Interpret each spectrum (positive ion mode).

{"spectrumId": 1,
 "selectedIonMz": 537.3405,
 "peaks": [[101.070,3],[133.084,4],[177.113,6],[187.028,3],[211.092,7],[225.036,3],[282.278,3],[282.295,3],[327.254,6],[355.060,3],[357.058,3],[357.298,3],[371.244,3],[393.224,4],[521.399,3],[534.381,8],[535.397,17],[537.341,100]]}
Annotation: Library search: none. Formula: undetermined. Small ions: 101.070 C4H9N2O+. Retention time: 452 s.

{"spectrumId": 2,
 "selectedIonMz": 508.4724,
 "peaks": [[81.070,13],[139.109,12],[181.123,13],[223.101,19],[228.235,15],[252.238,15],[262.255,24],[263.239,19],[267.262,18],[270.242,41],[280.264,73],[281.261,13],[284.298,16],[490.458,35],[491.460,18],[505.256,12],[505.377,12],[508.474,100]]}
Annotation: C32H62NO3+; most likely C32H61NO3 as [M+H]+. No structure assigned. Retention time: 502 s.

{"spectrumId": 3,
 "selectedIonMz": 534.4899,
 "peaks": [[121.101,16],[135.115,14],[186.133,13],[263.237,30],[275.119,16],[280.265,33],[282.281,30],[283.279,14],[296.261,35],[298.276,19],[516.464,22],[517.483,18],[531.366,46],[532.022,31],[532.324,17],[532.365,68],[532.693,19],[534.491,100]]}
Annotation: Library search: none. Formula: undetermined. Small ions: 121.101 C9H13+. Retention time: 513 s.

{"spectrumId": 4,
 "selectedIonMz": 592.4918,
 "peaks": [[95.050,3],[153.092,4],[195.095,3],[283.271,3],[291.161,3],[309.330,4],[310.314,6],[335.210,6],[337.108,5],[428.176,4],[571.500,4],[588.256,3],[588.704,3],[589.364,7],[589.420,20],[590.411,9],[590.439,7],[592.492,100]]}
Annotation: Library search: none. Formula: undetermined. Small ions: 95.050 C6H7O+. Retention time: 515 s.

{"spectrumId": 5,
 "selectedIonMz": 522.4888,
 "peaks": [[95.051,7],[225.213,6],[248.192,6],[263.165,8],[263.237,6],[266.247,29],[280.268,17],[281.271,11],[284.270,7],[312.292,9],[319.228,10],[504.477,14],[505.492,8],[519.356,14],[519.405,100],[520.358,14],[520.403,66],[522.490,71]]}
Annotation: Ion formula probably C33H64NO3+. A better scan would help confirm this. Retention time: 517 s.

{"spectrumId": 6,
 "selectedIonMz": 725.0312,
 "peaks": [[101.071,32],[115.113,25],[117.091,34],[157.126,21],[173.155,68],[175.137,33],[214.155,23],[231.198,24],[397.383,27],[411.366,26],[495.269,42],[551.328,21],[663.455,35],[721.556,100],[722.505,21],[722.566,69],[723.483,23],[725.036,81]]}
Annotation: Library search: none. Formula: undetermined. Small ions: 101.071 C4H9N2O+. Retention time: 564 s.

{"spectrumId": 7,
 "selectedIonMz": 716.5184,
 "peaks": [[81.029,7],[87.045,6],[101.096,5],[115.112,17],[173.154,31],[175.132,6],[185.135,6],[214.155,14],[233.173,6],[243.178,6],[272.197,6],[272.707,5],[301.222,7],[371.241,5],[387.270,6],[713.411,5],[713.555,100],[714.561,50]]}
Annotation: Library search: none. Formula: undetermined. Small ions: 115.112 C7H15O+, 87.045 C4H7O2+. Retention time: 565 s.

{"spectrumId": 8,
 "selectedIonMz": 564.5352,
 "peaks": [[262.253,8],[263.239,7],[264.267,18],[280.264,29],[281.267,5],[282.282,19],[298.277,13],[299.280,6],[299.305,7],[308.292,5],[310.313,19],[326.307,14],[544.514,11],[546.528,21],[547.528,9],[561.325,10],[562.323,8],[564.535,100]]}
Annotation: Ion formula C36H70NO3+; adduct and structure open. A better scan would help confirm this. Retention time: 568 s.

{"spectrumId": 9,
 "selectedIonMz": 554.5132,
 "peaks": [[87.045,8,"C4H7O2+"],[111.117,9,"C8H15+"],[142.939,50],[252.269,26,"C17H34N+"],[263.225,11,"C17H29NO+•"],[264.269,100,"C18H34N+"],[265.277,26],[281.248,24,"C18H33O2+"],[282.282,25],[299.258,23,"C18H35O3+"],[506.491,7],[511.282,13],[512.284,16],[518.485,26],[536.505,71,"C34H66NO3+ (H2O lost)"],[537.503,26],[551.635,17],[552.632,8]]}
Annotation: Probably Cer 34:1;O3, C34H67NO4, as [M+H]+. (p = 0.75). Retention time: 572 s.

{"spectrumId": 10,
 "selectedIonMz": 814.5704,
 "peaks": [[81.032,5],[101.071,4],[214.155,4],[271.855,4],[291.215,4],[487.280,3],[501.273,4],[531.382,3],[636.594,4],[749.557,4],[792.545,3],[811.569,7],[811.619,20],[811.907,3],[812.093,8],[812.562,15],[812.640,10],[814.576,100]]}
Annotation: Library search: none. Formula: undetermined. Small ions: 101.071 C4H9N2O+. Retention time: 601 s.

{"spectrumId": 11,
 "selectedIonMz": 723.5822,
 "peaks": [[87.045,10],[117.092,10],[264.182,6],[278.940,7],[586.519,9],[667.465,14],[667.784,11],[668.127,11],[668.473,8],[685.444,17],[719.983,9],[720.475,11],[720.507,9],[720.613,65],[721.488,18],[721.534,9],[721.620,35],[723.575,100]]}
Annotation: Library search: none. Formula: undetermined. Small ions: 117.092 C6H13O2+, 87.045 C4H7O2+. Retention time: 602 s.

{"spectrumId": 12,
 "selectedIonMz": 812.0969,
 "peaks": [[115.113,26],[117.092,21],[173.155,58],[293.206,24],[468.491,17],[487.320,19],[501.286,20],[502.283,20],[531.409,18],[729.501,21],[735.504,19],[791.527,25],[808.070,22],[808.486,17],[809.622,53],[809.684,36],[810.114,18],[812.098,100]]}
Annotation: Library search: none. Formula: undetermined. Small ions: 173.155 C10H21O2+, 117.092 C6H13O2+, 115.113 C7H15O+. Retention time: 603 s.

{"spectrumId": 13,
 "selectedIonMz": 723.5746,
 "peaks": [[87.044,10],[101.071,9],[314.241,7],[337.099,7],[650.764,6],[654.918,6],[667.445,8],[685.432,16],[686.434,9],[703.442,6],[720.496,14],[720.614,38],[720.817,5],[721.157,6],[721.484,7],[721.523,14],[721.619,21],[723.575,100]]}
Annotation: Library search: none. Formula: undetermined. Small ions: 101.071 C4H9N2O+, 87.044 C4H7O2+. Retention time: 603 s.

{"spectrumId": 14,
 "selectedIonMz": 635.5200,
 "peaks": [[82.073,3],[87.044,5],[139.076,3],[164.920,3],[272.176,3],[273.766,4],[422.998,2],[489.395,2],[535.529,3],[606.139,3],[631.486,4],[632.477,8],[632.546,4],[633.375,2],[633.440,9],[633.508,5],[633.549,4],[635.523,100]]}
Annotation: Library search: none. Formula: undetermined. Small ions: 139.076 C8H11O2+, 87.044 C4H7O2+. Retention time: 612 s.

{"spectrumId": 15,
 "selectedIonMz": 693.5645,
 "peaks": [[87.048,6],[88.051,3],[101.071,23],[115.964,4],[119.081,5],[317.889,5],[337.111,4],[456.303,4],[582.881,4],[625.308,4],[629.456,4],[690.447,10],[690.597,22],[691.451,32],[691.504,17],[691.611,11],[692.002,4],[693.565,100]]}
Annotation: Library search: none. Formula: undetermined. Small ions: 119.081 C4H11N2O2+, 101.071 C4H9N2O+. Retention time: 650 s.

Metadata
Organism or sample type: Homo sapiens
Acquired on: maXis
Material: feces
Data set: Danone fermentation study
Keywords: fecal, fermentation, fermented foods
